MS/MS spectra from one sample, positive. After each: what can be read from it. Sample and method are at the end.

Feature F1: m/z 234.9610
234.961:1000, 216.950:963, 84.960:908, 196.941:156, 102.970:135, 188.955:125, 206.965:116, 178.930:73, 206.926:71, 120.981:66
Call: Reads as inorganic or metal-containing ion. Estimated probability 0.80. RT = 14 s

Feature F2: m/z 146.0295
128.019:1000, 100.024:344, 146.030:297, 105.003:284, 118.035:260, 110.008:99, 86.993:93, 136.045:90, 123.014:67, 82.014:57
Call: Likely magnesium adduct ion: MgC3H8NO4+. Estimated probability 0.95. RT = 14 s

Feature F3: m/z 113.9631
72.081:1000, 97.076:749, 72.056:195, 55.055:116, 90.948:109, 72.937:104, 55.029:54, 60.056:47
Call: No confident formula. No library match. RT = 14 s

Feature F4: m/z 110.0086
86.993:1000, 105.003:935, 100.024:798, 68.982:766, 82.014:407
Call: Likely magnesium adduct ion: MgC3H4NO2+. Estimated probability 0.97. RT = 15 s

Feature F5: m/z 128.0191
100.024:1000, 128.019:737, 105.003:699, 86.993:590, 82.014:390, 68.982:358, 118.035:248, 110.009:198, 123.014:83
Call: Likely magnesium adduct ion: MgC3H6NO3+. Estimated probability 0.73. RT = 15 s

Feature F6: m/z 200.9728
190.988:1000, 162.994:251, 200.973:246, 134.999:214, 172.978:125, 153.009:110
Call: Likely calcium adduct ion: CaC8H3NO3+. Estimated probability 0.93. RT = 15 s

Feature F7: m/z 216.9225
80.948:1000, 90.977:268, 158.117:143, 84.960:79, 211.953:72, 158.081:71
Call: Reads as inorganic or metal-containing ion. Estimated probability 0.80. RT = 17 s

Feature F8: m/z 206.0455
206.045:1000 (precursor), 146.972:583 (C2H4NaO4S+ (C3H9N lost)), 86.096:235 (C5H12N+ (HNaO4S lost)), 126.089:53 (C5H13NNaO+ from *OCC[N+](C)(C)C), 67.016:27 (C2H4NaO+ (C3H9NO3S lost))
Call: [M+Na]+ of C5H13NO4S, probably choline sulfate, C[N+](C)(C)CCOS(=O)(=O)[O-]. Likely class: Organic sulfuric acids and derivatives. Estimated probability 0.80. RT = 18 s.
Candidates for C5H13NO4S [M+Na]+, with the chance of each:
choline sulfate, C[N+](C)(C)CCOS(=O)(=O)[O-], p=80%
something else, p=20%

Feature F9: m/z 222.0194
222.019:1000 (precursor), 162.946:180 (C2H4KO4S+ (C3H9N lost)), 86.096:160 (C5H12N+ (HKO4S lost))
Call: [M+K]+ of C5H13NO4S, probably choline sulfate, C[N+](C)(C)CCOS(=O)(=O)[O-]. Estimated probability 0.74. RT = 19 s.
Candidates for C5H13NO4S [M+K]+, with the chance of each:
choline sulfate, C[N+](C)(C)CCOS(=O)(=O)[O-], p=74%
something else, p=26%

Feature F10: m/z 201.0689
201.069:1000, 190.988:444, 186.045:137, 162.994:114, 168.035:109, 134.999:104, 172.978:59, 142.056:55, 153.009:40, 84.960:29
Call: Ion formula C8H13N2O2S+; adduct and structure open. This scan alone may not settle the call. RT = 20 s

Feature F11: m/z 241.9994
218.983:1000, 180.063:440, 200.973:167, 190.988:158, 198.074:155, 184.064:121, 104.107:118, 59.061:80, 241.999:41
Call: Reads as inorganic or metal-containing ion. Estimated probability 0.80. RT = 21 s

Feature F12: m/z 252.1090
136.062:1000 (C5H6N5+ (C5H8O3 lost)), 190.092:142, 172.082:113, 117.054:61 (C5H9O3+ (C5H5N5 lost))
Call: [M+H]+ of C10H13N5O3; best candidate, uncertain: Deoxyadenosine, Nc1ncnc2c1ncn2C1CC(O)C(CO)O1. Estimated probability 0.55. RT = 22 s.
Candidates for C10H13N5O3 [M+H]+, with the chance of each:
Deoxyadenosine, Nc1ncnc2c1ncn2C1CC(O)C(CO)O1, p=55%
5'-deoxyadenosine, CC1OC(n2cnc3c(N)ncnc32)C(O)C1O, p=5%
something else, p=40%

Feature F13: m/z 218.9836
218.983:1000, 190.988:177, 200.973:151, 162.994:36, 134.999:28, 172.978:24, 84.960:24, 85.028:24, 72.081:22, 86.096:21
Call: Reads as inorganic or metal-containing ion. This scan alone may not settle the call. Estimated probability 0.78. RT = 22 s

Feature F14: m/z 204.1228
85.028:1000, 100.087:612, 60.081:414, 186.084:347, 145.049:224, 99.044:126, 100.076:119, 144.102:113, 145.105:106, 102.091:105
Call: Precursor loses C3H9N to 145.049, C2H4O2 to 144.102. Fragments with one fitting formula: 144.102 C7H14NO2+, 102.091 C5H12NO+, 100.087 C4H10N3+, 99.044 C5H7O2+, 85.028 C4H5O2+, 60.081 C3H10N+. No confident formula. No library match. RT = 22 s

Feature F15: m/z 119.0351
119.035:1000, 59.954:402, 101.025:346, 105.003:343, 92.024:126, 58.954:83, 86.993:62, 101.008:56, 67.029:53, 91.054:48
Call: Ion formula probably C5H3N4+. Another ion of the same compound would help confirm this. RT = 23 s

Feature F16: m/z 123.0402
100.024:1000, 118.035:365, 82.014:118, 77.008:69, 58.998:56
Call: Likely magnesium adduct ion: MgC4H7N2O+. Estimated probability 0.89. RT = 25 s

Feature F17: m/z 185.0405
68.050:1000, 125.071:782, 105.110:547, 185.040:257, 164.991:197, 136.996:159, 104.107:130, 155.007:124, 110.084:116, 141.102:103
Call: No confident formula. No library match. RT = 26 s

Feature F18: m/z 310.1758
213.123:1000 (C10H17N2O3+ (C5H7NO lost)), 70.065:847 (C4H8N+), 310.176:347 (precursor), 126.055:245 (C6H8NO2+ (C9H16N2O2 lost)), 116.070:212 (C5H10NO2+ (C10H14N2O2 lost)), 98.060:188 (C5H8NO+), 195.112:159 (C10H15N2O2+ (C5H9NO2 lost)), 167.118:60 (C9H15N2O+ (C6H9NO3 lost)), 126.022:56
Call: [M+H]+ of C15H23N3O4; probably Pro-Pro-Pro, O=C(O)C1CCCN1C(=O)C1CCCN1C(=O)C1CCCN1 or a near isomer. Likely class: Polypeptides. Estimated probability 0.79. RT = 30 s.
Candidates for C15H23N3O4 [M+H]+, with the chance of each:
Pro-Pro-Pro, O=C(O)C1CCCN1C(=O)C1CCCN1C(=O)C1CCCN1, p=79%
something else, p=21%

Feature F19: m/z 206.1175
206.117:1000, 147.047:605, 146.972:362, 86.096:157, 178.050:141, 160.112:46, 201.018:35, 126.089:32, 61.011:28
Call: Ion formula probably C12H16NO2+. This scan alone may not settle the call. RT = 30 s

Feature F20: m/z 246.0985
217.072:1000 (C10H9N4O2+ (CH3N lost)), 246.098:557 (precursor), 193.060:424, 176.081:191 (C9H10N3O+ (C2H2N2O lost)), 187.050:162 (C10H7N2O2+ (CH5N3 lost)), 203.092:127 (C10H11N4O+ (HNCO lost)), 165.066:110 (C8H9N2O2+ (C3H3N3 lost)), 229.072:109 (C11H9N4O2+ (NH3 lost)), 133.076:42 (C8H9N2+ (C3H3N3O2 lost)), 214.143:41
Call: [M+H]+ of C11H11N5O2; a weak lead is N=C1NC(=O)C(=C2CCNC(=O)c3[nH]ccc32)N1 or something close to it. Estimated probability 0.51. RT = 33 s.
Candidates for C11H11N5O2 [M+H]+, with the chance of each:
N=C1NC(=O)C(=C2CCNC(=O)c3[nH]ccc32)N1, p=49%
NC1=NC(=C2CNC(=O)c3[nH]ccc3C2)C(=O)N1, p=6%
something else, p=45%

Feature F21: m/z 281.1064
281.106:1000 (precursor), 123.079:927 (C6H9N3+•), 122.071:322 (C6H8N3+ (C6H9NO2S lost)), 165.077:116 (C7H9N4O+ (C5H8OS lost)), 81.045:61 (C4H5N2+), 120.081:50 (C8H10N+ (C4H7N3O2S lost))
Call: [M+H]+ of C12H16N4O2S; best candidate, uncertain: Cc1ncc(Cn2c(C)c(CCO)sc2=O)c(N)n1. Estimated probability 0.66. RT = 33 s.
Candidates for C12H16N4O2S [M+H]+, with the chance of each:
Cc1ncc(Cn2c(C)c(CCO)sc2=O)c(N)n1, p=66%
something else, p=34%

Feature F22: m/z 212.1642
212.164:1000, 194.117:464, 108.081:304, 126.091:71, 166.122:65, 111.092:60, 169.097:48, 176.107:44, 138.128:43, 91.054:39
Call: Ion formula probably C12H22NO2+. RT = 33 s

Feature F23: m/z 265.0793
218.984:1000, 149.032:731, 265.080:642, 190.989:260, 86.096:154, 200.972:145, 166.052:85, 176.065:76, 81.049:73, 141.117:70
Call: Ion formula C10H14N2NaO5+; adduct and structure open. This scan alone may not settle the call. RT = 35 s

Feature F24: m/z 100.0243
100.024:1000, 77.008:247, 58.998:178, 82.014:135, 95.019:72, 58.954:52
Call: Likely magnesium adduct ion: MgC2H6NO2+. Estimated probability 0.88. RT = 37 s

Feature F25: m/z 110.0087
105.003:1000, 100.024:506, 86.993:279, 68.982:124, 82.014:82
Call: Likely magnesium adduct ion: MgC3H4NO2+. Estimated probability 0.96. RT = 38 s

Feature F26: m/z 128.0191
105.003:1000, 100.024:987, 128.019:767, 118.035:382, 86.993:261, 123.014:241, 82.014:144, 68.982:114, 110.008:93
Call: Likely magnesium adduct ion: MgC3H6NO3+. Estimated probability 0.73. RT = 38 s

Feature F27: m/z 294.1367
126.022:1000 (C2H8NO3S+ (C10H16O2 lost)), 133.101:732, 151.112:654 (C10H15O+ (C2H9NO4S lost)), 276.126:358 (C12H22NO4S+ (H2O lost)), 294.137:246 (precursor), 109.101:223 (C8H13+ (C4H11NO5S lost)), 169.122:172 (C10H17O2+ (C2H7NO3S lost)), 91.054:146 (C7H7+), 107.085:144 (C8H11+ (C4H13NO5S lost)), 67.054:130 (C5H7+)
Call: A weak lead: FA 10:1;O amide of taurine, C12H23NO5S, [M+H]+. Estimated probability 0.54. RT = 40 s

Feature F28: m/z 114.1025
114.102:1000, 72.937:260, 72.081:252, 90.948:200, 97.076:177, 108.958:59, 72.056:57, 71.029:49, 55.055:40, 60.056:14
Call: C5H12N3+; most likely C5H11N3 as [M+H]+. No structure assigned. RT = 42 s

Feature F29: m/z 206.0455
206.045:1000 (precursor), 146.972:483 (C2H4NaO4S+ (C3H9N lost)), 86.096:202 (C5H12N+ (HNaO4S lost)), 178.050:83, 147.047:64, 126.089:41 (C5H13NNaO+ (SO3 lost)), 58.066:41 (C3H8N+ (C2H5NaO4S lost))
Call: [M+Na]+ of C5H13NO4S; best candidate, uncertain: choline sulfate, C[N+](C)(C)CCOS(=O)(=O)[O-]. Likely class: Organic sulfuric acids and derivatives. Estimated probability 0.66. RT = 42 s.
Candidates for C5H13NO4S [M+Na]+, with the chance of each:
choline sulfate, C[N+](C)(C)CCOS(=O)(=O)[O-], p=66%
something else, p=34%

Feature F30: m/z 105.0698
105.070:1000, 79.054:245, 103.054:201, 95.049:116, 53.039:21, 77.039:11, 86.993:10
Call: Ion formula C8H9+; adduct and structure open. RT = 42 s

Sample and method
Source given for the study: environmental samples
Acquired on: Q Exactive
Study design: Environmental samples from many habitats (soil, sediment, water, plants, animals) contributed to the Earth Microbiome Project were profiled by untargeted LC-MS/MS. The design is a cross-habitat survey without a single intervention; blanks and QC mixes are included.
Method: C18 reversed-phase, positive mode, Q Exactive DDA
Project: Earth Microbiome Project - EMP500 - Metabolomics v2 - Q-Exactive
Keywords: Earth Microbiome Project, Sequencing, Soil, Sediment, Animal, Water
